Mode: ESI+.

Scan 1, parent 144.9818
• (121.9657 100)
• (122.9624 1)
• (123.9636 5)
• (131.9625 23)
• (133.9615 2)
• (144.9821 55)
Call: Reads as inorganic or metal-containing ion. (p = 0.80). Retention 5.2 min.

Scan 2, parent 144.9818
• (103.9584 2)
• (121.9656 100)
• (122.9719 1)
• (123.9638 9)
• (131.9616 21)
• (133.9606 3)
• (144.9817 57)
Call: Reads as inorganic or metal-containing ion. (p = 0.80). Retention 5.2 min.

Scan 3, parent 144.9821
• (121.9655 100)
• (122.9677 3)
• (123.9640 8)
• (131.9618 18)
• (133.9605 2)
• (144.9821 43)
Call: Reads as inorganic or metal-containing ion. (p = 0.80). Retention 5.2 min.

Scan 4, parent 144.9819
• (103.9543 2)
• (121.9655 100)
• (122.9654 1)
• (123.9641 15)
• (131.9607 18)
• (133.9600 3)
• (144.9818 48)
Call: Reads as inorganic or metal-containing ion. (p = 0.80). Retention 5.3 min.

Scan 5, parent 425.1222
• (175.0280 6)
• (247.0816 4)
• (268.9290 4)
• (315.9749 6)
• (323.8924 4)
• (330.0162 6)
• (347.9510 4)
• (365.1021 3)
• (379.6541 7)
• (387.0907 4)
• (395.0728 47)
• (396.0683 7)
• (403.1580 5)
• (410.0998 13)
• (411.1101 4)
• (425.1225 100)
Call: Ion formula C21H22NaO8+; adduct and structure open. This scan alone may not settle the call. Retention 5.3 min.

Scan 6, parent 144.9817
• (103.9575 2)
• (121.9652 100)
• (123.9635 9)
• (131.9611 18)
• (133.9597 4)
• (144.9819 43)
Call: Reads as inorganic or metal-containing ion. (p = 0.80). Retention 5.3 min.

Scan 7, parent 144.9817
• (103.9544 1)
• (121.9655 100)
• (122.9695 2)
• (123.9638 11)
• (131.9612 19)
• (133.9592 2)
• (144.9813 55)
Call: Reads as inorganic or metal-containing ion. (p = 0.80). Retention 5.3 min.

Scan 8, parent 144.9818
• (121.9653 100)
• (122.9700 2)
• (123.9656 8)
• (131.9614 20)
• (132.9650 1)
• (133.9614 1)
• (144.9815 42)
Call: Reads as inorganic or metal-containing ion. (p = 0.80). Retention 5.3 min.

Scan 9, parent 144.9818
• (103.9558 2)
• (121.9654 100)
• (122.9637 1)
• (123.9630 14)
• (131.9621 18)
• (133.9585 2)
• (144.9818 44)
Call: Reads as inorganic or metal-containing ion. (p = 0.80). Retention 5.3 min.

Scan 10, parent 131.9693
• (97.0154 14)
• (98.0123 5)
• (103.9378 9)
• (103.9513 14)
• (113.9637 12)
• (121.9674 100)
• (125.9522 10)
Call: Reads as inorganic or metal-containing ion. This scan alone may not settle the call. (p = 0.74). Retention 5.4 min.

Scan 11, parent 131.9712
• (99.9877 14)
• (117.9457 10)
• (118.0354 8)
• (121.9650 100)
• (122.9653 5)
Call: Reads as inorganic or metal-containing ion. This scan alone may not settle the call. (p = 0.58). Retention 5.4 min.

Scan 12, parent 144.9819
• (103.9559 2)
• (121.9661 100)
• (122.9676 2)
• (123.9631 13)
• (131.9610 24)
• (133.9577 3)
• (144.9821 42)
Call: Reads as inorganic or metal-containing ion. (p = 0.80). Retention 5.4 min.

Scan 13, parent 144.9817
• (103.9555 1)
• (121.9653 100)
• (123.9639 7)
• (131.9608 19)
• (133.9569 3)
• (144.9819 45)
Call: Reads as inorganic or metal-containing ion. (p = 0.80). Retention 5.5 min.

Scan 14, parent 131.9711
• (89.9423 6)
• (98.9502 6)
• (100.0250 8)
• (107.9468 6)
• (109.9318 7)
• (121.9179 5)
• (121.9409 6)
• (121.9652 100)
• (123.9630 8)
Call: Reads as inorganic or metal-containing ion. This scan alone may not settle the call. (p = 0.62). Retention 5.5 min.

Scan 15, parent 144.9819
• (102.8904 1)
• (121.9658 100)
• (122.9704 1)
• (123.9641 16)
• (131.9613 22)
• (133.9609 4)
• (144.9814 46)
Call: Reads as inorganic or metal-containing ion. (p = 0.80). Retention 5.5 min.

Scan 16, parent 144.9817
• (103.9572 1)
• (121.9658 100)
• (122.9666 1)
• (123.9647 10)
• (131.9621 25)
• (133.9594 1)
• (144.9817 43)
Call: Reads as inorganic or metal-containing ion. (p = 0.80). Retention 5.5 min.

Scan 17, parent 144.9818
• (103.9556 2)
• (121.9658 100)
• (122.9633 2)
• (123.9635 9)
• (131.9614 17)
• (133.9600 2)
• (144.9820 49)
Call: Reads as inorganic or metal-containing ion. (p = 0.80). Retention 5.5 min.

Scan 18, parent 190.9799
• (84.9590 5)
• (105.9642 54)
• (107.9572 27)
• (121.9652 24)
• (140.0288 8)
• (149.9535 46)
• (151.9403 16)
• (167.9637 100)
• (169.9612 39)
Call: Reads as inorganic or metal-containing ion. (p = 0.80). Retention 5.5 min.

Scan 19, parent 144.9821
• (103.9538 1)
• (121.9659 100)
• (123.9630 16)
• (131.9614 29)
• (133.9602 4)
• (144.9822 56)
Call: Reads as inorganic or metal-containing ion. (p = 0.80). Retention 5.6 min.

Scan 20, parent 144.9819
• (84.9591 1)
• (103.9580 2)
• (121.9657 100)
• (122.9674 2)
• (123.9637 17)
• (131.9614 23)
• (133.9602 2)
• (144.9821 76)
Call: Reads as inorganic or metal-containing ion. (p = 0.80). Retention 5.6 min.

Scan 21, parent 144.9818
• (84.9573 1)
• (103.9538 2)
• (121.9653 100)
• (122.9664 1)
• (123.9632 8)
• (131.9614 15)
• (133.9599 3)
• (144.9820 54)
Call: Reads as inorganic or metal-containing ion. (p = 0.80). Retention 5.6 min.

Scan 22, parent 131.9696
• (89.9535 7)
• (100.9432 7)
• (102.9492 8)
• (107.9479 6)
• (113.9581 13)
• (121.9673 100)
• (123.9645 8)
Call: Reads as inorganic or metal-containing ion. This scan alone may not settle the call. (p = 0.73). Retention 5.6 min.

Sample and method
Source: Citrus sinensis
Mass spectrometer: maXis 4G
Material: leaf
Extract: ethanol
Strain: Valencia orange
Data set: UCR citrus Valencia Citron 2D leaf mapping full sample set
